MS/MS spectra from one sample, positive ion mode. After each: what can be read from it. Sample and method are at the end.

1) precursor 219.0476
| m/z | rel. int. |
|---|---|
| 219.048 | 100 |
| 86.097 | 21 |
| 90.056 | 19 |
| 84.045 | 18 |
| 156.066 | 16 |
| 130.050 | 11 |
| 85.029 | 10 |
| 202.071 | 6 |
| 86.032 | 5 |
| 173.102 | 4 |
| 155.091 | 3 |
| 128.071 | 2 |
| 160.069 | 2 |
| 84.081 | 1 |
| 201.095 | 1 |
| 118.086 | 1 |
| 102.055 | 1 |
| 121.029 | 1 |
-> Likely inorganic or metal-containing ion. A better scan would help confirm this. Confidence 0.78. Elutes at 38 s.

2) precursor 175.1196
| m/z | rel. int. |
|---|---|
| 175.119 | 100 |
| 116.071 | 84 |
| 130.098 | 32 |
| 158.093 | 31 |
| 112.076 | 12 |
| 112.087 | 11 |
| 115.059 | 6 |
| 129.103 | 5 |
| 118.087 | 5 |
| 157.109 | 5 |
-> Mass differences fit NH3 to 158.093, CH3NO to 130.098. Peaks explained: 158.093 C6H12N3O2+, 157.109 C6H13N4O+, 130.098 C5H12N3O+, 118.087 C5H12NO2+, 116.071 C5H10NO2+, 112.087 C5H10N3+. [M+H]+ of C6H14N4O2, probably Arginine, NC(N)=NCCCC(N)C(=O)O. Class: Carboxylic acids and derivatives. Confidence 0.82. Elutes at 39 s.
Candidates for C6H14N4O2 [M+H]+, with the chance of each: Arginine, NC(N)=NCCCC(N)C(=O)O, p=82%; something else, p=18%

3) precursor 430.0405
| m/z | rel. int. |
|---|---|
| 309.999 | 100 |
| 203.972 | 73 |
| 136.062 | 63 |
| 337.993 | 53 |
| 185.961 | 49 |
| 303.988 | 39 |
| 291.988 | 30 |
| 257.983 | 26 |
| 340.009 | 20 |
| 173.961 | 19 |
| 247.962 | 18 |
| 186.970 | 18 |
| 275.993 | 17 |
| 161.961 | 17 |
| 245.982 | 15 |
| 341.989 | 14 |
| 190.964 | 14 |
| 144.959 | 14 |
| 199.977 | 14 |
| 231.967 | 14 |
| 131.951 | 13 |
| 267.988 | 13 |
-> Likely inorganic or metal-containing ion. Confidence 0.80. Elutes at 39 s.

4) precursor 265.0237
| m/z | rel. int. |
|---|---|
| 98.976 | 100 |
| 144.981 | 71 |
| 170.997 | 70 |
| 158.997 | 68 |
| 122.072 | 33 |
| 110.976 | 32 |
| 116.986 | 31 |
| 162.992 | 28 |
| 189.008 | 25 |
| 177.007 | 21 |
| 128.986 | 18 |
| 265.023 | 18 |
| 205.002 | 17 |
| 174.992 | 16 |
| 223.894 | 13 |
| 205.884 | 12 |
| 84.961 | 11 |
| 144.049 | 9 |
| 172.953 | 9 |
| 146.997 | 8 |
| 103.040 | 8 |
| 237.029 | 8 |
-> Probably not a sample metabolite as such: calcium adduct ion, CaC7H13O8+. Confidence 0.97. Elutes at 42 s.

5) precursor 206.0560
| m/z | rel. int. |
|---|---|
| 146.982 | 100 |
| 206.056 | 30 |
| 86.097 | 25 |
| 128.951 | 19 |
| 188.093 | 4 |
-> Mass differences fit C3H9N to 146.982. Fragment formulas: 146.982 C2H5NaO4P+, 86.097 C5H12N+. [M+Na]+ of C5H14NO4P, probably Phosphocholine, C[N+](C)(C)CCOP(=O)([O-])O. Class: Organic phosphoric acids and derivatives. Confidence 0.71. Elutes at 42 s.
Candidates for C5H14NO4P [M+Na]+, with the chance of each: Phosphocholine, C[N+](C)(C)CCOP(=O)([O-])O, p=71%; something else, p=29%

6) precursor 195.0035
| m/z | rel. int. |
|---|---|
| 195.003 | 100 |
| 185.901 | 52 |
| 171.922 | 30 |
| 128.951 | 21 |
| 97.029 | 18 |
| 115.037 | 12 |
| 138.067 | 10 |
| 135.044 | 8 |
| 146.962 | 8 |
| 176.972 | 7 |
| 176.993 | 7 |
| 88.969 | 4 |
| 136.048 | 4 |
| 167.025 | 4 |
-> Mass differences fit H2O to 176.993, HPO3 to 115.037. Fragment formulas: 176.993 C3H7NaO5P+, 115.037 C3H8NaO3+. Composition C3H9NaO6P+; not identified further. Elutes at 44 s.

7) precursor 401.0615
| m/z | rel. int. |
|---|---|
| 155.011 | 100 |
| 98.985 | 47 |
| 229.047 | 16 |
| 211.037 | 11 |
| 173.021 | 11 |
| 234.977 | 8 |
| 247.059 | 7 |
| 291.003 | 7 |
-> Peaks explained: 155.011 C3H8O5P+, 98.985 H4O4P+. Tentatively bis(glycerophospho)glycerol, O=P(O)(OCC(O)CO)OCC(O)COP(=O)(O)OCC(O)CO (C9H22O13P2, [M+H]+). Confidence 0.54. Elutes at 46 s.
Candidates for C9H22O13P2 [M+H]+, with the chance of each: bis(glycerophospho)glycerol, O=P(O)(OCC(O)CO)OCC(O)COP(=O)(O)OCC(O)CO, p=54%; O=P(O)(OCC(O)CO)OP(=O)(OCC(O)CO)OCC(O)CO, p=8%; something else, p=38%

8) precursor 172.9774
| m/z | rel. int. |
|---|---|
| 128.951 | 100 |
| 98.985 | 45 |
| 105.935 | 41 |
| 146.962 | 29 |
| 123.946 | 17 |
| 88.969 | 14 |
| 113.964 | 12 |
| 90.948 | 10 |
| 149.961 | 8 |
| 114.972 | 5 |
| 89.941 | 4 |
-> Likely inorganic or metal-containing ion. Confidence 0.80. Elutes at 46 s.

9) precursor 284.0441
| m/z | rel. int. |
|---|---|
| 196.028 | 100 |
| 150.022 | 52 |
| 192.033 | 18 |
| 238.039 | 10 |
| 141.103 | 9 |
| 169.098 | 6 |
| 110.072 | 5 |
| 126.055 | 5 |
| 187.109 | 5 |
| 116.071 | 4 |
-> Main product ions: 196.028 C5H10NO5S+, 192.033 C6H10NO4S+, 150.022 C4H8NO3S+. Ion formula probably C8H14NO8S+. Confidence 0.70. Elutes at 47 s.

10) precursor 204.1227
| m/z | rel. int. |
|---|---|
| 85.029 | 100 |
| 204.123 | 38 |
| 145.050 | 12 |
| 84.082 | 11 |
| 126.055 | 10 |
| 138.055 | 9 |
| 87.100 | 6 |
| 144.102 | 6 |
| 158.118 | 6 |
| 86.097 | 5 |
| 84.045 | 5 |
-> Mass differences fit C3H9N to 145.050. Assigned ions: 145.050 C6H9O4+, 126.055 C6H8NO2+, 85.029 C4H5O2+, 84.082 C5H10N+. [M]+ of C9H18NO4; a weak lead is Acetylcarnitine, CC(=O)OC(CC(=O)O)C[N+](C)(C)C or something close to it. Confidence 0.56. Elutes at 47 s.
Candidates for C9H18NO4 [M+H]+, with the chance of each: Acetylcarnitine, CC(=O)OC(CC(=O)O)C[N+](C)(C)C, p=30%; something else, p=70%

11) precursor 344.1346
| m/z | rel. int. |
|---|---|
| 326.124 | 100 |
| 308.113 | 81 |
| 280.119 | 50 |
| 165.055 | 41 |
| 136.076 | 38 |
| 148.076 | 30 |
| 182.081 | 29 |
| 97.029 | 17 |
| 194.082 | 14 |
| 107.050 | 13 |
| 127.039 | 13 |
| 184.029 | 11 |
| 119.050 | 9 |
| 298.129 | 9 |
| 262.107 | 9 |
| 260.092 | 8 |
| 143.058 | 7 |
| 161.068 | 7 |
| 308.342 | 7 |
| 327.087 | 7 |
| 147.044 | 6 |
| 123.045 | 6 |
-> Mass differences fit H2O to 326.124, 2 H2O to 308.113, CH2O2 + H2O to 280.119, C6H10O5 to 182.081. Peaks explained: 326.124 C15H20NO7+, 308.113 C15H18NO6+, 280.119 C14H18NO5+. Likely N-Fructosyl tyrosine, O=C(O)C(Cc1ccc(O)cc1)NCC1(O)OC(CO)C(O)C1O or a close isomer (C15H21NO8, [M+H]+). Class: Carboxylic acids and derivatives. Confidence 0.82. Elutes at 50 s.
Candidates for C15H21NO8 [M+H]+, with the chance of each: N-(1-deoxy-fructopyranos-1-yl)-tyrosine betaine, O=C(O)C(Cc1ccc(O)cc1)NCC1(O)OCC(O)C(O)C1O, p=18%; N-Fructosyl tyrosine, O=C(O)C(Cc1ccc(O)cc1)NCC1(O)OC(CO)C(O)C1O, p=17%; O=C(O)C(Cc1ccc(O)cc1)NCC(=O)C(O)C(O)C(O)CO, p=3%; something else, p=62%

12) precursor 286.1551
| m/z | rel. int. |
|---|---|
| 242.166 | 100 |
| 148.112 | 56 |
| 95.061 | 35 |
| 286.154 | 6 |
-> Mass differences fit CO2 to 242.166. Fragments: 242.166 C15H20N3+, 148.112 C10H14N+, 95.061 C5H7N2+. Ion C16H20N3O2+, likely [M+H]+ of C16H19N3O2; structure open. Confidence 0.73. Elutes at 56 s.

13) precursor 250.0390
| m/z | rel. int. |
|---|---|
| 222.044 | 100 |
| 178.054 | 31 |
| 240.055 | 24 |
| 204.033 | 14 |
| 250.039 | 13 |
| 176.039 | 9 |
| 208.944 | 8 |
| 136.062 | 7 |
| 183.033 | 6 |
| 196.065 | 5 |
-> Probably not a sample metabolite as such: calcium adduct ion, CaC10H12NO4+. Confidence 0.76. Elutes at 64 s.

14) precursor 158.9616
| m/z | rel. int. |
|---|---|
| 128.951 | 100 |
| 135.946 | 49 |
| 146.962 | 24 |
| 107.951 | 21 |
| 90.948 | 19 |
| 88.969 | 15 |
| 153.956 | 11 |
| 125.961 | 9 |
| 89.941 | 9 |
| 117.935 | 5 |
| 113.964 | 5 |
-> Likely inorganic or metal-containing ion. Confidence 0.80. Elutes at 66 s.

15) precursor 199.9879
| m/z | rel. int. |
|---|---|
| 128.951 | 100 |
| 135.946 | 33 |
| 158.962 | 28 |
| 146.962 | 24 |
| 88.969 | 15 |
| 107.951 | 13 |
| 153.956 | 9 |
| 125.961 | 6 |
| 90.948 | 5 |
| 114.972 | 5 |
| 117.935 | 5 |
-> Likely inorganic or metal-containing ion. Confidence 0.80. Elutes at 66 s.

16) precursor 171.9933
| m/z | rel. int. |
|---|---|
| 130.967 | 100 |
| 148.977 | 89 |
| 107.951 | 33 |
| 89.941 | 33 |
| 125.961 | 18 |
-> Likely inorganic or metal-containing ion. Confidence 0.80. Elutes at 68 s.

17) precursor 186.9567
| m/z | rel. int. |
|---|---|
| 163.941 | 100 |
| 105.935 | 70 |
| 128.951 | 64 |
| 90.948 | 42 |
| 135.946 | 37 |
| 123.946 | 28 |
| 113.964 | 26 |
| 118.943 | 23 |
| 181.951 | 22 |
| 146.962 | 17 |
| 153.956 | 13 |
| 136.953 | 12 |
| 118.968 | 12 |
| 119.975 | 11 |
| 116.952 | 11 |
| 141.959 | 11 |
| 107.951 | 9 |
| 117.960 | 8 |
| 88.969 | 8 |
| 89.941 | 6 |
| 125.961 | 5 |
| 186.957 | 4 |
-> Likely inorganic or metal-containing ion. Confidence 0.80. Elutes at 68 s.

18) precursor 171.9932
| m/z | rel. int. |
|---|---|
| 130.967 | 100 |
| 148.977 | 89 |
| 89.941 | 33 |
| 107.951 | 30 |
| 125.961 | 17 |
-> Likely inorganic or metal-containing ion. Confidence 0.80. Elutes at 91 s.

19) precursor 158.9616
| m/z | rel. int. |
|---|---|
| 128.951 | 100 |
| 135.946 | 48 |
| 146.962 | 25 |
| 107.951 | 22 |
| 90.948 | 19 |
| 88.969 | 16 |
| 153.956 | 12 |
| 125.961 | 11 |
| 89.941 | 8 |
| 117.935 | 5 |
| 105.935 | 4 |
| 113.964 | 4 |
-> Likely inorganic or metal-containing ion. Confidence 0.80. Elutes at 91 s.

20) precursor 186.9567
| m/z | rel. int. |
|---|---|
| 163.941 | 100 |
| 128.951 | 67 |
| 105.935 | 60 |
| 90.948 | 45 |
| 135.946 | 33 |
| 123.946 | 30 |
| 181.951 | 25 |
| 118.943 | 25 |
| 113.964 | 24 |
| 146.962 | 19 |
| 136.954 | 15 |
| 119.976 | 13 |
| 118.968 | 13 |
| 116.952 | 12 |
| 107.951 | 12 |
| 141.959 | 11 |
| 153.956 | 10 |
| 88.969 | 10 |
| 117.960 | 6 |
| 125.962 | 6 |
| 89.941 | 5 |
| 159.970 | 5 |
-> Likely inorganic or metal-containing ion. Confidence 0.80. Elutes at 114 s.

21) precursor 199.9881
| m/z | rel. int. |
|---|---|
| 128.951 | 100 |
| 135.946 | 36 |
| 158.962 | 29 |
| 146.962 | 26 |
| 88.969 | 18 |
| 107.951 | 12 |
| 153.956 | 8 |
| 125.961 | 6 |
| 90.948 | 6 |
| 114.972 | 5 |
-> Likely inorganic or metal-containing ion. Confidence 0.80. Elutes at 116 s.

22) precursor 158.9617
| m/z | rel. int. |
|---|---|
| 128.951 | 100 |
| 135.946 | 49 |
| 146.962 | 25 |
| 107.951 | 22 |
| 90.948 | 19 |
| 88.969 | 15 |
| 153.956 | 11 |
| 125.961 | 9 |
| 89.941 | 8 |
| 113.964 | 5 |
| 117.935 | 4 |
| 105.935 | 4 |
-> Likely inorganic or metal-containing ion. Confidence 0.80. Elutes at 117 s.

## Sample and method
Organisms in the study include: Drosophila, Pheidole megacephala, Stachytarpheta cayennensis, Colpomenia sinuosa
Acquired on: Q Exactive
Latitude and longitude as deposited: 21.64 N, 158.06 W
Material: insect
Method: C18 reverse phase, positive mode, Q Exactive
Extract: methanol-water (4:1)
Title: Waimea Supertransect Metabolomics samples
